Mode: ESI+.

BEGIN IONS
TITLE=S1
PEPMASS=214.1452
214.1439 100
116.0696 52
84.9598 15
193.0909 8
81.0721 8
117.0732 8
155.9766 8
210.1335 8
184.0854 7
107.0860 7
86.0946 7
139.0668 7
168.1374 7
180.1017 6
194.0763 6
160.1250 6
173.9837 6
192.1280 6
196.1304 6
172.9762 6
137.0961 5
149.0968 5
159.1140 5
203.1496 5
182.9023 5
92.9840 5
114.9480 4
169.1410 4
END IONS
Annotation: Ion C11H20NO3+, likely [M+H]+ of C11H19NO3; structure open. RT = 220 s

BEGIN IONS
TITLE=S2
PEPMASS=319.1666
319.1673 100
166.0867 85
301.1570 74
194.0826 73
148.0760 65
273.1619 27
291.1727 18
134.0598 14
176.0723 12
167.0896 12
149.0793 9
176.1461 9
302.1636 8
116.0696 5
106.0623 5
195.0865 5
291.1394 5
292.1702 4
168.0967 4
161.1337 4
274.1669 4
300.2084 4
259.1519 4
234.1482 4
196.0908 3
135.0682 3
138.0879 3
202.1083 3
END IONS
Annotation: Composition C17H23N2O4+; not identified further. This scan alone may not settle the call. RT = 220 s

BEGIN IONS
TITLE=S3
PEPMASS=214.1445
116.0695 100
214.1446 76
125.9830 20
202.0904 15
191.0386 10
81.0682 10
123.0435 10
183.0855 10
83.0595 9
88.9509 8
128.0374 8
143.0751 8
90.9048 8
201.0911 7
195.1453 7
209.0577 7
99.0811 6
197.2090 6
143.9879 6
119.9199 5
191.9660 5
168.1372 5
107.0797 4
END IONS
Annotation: Ion C11H20NO3+, likely [M+H]+ of C11H19NO3; structure open. Estimated probability 0.83. RT = 220 s.
Possible structures for C11H19NO3 [M+H]+ (probability): 1-hexanoylpyrrolidine-2-carboxylic acid, CCCCCC(=O)N1CCCC1C(=O)O 34% | not listed 66%
Fragment ions: 99.0811 C6H11O+ | 116.0695 C5H10NO2+ | 168.1372 C10H18NO+ | 214.1446 precursor

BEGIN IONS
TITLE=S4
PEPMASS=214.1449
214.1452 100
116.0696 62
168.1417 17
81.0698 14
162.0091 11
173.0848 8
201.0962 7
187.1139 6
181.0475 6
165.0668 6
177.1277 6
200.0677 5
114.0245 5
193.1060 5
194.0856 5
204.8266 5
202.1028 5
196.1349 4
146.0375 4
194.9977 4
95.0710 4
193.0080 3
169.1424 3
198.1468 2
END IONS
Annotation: Best ion formula, uncertain: C11H20NO3+. Estimated probability 0.86. RT = 222 s.
Fragment ions: 81.0698 C6H9+ | 116.0696 C5H10NO2+ | 214.1452 precursor

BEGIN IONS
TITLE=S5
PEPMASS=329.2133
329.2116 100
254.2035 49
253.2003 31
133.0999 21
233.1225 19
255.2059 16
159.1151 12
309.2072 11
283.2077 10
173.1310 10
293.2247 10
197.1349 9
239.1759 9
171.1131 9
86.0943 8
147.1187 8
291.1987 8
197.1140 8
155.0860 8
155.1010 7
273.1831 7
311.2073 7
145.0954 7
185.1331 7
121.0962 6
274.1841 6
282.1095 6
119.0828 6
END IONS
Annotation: Best ion formula, uncertain: C21H29O3+. RT = 225 s

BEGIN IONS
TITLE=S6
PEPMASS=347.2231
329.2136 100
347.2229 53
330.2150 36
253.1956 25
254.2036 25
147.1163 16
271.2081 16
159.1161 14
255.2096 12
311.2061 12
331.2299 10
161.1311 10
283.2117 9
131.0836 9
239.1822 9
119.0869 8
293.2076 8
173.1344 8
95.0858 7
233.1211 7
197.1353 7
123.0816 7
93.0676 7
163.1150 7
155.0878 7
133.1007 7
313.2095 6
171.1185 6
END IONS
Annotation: Composition C21H31O4+; not identified further. This scan alone may not settle the call. RT = 226 s

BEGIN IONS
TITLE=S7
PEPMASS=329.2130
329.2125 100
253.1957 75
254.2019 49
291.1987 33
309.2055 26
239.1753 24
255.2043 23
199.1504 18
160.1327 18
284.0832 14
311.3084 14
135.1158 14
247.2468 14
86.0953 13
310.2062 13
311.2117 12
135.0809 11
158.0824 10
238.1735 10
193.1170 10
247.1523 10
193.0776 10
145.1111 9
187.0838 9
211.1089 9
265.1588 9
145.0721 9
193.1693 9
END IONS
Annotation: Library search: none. No confident formula. Neutral losses: HF to 309.2055. By mass alone: 135.0809 C9H11O+. RT = 226 s

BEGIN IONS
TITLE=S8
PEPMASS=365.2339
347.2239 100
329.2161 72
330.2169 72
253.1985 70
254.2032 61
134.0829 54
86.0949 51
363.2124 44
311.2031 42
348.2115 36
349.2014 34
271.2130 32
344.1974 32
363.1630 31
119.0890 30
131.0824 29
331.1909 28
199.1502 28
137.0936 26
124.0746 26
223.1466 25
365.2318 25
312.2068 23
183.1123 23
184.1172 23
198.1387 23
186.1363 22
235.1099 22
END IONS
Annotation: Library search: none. No confident formula. Neutral losses: H2O to 347.2239, 3 H2O to 311.2031. RT = 226 s

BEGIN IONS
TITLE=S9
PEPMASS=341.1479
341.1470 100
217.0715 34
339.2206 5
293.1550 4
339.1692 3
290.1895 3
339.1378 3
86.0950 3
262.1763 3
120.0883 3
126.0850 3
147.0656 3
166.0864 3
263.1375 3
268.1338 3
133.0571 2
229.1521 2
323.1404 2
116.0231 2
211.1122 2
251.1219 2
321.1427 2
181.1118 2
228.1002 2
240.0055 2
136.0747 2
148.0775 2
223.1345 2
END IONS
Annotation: Best ion formula, uncertain: C17H22N2NaO4+. Estimated probability 0.67. RT = 227 s.
Fragment ions: 136.0747 C8H10NO+ | 147.0656 C6H11O4+ | 166.0864 C9H12NO2+ | 211.1122 C15H15O+ | 217.0715 C10H12NNaO3+• | 228.1002 C12H15NNaO2+ | 268.1338 C17H18NO2+ | 341.1470 precursor

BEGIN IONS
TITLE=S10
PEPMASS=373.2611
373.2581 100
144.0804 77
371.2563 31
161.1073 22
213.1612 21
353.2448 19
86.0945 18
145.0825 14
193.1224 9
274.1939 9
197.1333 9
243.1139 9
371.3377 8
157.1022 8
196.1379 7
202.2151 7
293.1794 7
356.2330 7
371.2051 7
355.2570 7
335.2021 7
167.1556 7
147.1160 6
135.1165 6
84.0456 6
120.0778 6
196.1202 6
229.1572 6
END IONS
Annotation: Ion C21H33N4O2+, likely [M+H]+ of C21H32N4O2; structure open. This scan alone may not settle the call. Estimated probability 0.87. RT = 227 s.
Fragment ions: 120.0778 C3H10N3O2+ | 135.1165 C10H15+ | 144.0804 C10H10N+ | 147.1160 C11H15+ | 157.1022 C12H13+ | 161.1073 C10H13N2+ | 193.1224 C12H17O2+ | 197.1333 C15H17+ | 213.1612 C11H21N2O2+ | 243.1139 C14H15N2O2+ | 274.1939 C18H26O2+• | 356.2330 C21H30N3O2+ | 373.2581 precursor

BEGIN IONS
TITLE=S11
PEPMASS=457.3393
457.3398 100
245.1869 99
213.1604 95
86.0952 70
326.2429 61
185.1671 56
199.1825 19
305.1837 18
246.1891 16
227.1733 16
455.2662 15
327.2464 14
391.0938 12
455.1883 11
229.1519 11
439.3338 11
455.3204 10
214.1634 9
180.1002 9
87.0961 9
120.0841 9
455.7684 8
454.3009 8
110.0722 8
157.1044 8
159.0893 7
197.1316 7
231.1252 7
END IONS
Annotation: Best ion formula, uncertain: C23H45N4O5+. This scan alone may not settle the call. Estimated probability 0.81. RT = 228 s.
Fragment ions: 110.0722 C5H8N3+ | 197.1316 C15H17+ | 213.1604 C11H21N2O2+ | 245.1869 C12H25N2O3+ | 305.1837 C12H25N4O5+ | 326.2429 C17H32N3O3+ | 457.3398 precursor

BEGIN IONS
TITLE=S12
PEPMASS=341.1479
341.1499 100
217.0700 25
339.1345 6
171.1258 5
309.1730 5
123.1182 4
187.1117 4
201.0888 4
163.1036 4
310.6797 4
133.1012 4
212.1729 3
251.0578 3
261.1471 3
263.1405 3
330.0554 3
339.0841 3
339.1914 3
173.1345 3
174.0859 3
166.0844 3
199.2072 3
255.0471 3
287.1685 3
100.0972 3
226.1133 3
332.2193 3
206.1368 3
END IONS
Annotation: Best ion formula, uncertain: C17H22N2NaO4+. RT = 228 s

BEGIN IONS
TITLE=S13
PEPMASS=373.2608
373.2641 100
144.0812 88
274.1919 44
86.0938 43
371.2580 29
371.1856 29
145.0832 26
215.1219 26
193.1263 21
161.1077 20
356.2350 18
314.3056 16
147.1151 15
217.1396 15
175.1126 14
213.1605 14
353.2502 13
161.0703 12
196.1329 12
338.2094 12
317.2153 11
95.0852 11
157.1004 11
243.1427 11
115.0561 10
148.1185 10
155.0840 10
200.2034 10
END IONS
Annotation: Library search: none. No confident formula. Neutral losses: NH3 to 356.2350. By mass alone: 144.0812 C10H10N+, 95.0852 C7H11+. RT = 228 s

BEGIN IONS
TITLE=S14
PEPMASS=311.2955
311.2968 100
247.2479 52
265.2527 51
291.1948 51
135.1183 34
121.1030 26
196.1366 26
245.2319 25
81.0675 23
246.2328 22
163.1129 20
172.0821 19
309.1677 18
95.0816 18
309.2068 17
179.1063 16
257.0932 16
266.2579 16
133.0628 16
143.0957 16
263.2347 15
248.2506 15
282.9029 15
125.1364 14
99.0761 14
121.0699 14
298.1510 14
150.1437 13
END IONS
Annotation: Best ion formula, uncertain: C20H39O2+. Much of the strong signal is not assigned to this ion. RT = 229 s

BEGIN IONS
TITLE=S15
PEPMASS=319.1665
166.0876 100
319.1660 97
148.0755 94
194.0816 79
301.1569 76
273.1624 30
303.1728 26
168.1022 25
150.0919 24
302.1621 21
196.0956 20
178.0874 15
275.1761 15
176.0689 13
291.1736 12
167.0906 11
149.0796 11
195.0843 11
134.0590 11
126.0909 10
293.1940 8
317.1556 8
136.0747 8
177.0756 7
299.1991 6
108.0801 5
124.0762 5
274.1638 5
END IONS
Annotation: Composition C17H23N2O4+; not identified further. This scan alone may not settle the call. RT = 229 s

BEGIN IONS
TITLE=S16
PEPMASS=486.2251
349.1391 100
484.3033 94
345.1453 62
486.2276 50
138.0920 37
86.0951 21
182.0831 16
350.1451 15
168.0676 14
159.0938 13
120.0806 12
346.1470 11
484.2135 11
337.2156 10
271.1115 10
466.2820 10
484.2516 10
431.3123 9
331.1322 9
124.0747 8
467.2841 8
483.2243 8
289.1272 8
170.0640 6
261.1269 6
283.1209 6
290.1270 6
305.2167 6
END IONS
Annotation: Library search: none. No confident formula. By mass alone: 138.0920 C8H12NO+, 120.0806 C8H10N+. RT = 229 s

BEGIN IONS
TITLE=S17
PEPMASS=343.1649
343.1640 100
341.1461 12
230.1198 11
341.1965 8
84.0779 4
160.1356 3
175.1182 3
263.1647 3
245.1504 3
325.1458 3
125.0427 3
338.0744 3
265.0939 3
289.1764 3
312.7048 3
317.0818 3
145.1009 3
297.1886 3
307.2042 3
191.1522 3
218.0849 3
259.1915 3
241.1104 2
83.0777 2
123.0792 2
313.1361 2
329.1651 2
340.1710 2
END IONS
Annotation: Best ion formula, uncertain: C19H23N2O4+. This scan alone may not settle the call. RT = 230 s

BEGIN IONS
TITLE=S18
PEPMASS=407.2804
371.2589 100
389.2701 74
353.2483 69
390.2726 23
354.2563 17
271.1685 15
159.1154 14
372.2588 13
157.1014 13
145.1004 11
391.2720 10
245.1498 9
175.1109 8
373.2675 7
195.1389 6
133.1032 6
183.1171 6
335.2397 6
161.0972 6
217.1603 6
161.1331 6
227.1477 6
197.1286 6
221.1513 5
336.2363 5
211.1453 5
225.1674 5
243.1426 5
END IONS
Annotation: Tentatively 3-Dehydrocholic acid, CC(CCC(=O)O)C1CCC2C3C(O)CC4CC(=O)CCC4(C)C3CC(O)C12C or a related isomer (C24H38O5, [M+H]+). Class: Steroids and steroid derivatives. Estimated probability 0.51. RT = 231 s.
Possible structures for C24H38O5 [M+H]+ (probability): 3-Dehydrocholic acid, CC(CCC(=O)O)C1CCC2C3C(O)CC4CC(=O)CCC4(C)C3CC(O)C12C 24% | not listed 76%
Fragment ions: 145.1004 C11H13+ | 157.1014 C12H13+ | 161.0972 C11H13O+ | 161.1331 C12H17+ | 175.1109 C12H15O+ | 183.1171 C14H15+ | 195.1389 C12H19O2+ | 353.2483 C24H33O2+ | 354.2563 C24H34O2+• | 371.2589 C24H35O3+ | 389.2701 C24H37O4+

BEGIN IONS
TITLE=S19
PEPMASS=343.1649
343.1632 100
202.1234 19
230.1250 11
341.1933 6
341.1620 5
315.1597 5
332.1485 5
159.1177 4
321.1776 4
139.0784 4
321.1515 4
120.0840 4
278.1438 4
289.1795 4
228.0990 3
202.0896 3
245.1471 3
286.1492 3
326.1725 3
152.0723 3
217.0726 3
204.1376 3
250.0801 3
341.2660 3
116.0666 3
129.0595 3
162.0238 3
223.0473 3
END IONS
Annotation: Best ion formula, uncertain: C19H23N2O4+. This scan alone may not settle the call. RT = 232 s

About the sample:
Sample origin: Mus musculus
MS platform: maXis
Run details: extract: ethanol-water (9:1); antibiotics: none; health: obese no IgA; genotype: Iga knockout; time: 6 months; strain: C57Bl/6; treatment: high-fat diet; method: reverse phase C18, ESI positive, maXis Impact HD; material: feces
Project: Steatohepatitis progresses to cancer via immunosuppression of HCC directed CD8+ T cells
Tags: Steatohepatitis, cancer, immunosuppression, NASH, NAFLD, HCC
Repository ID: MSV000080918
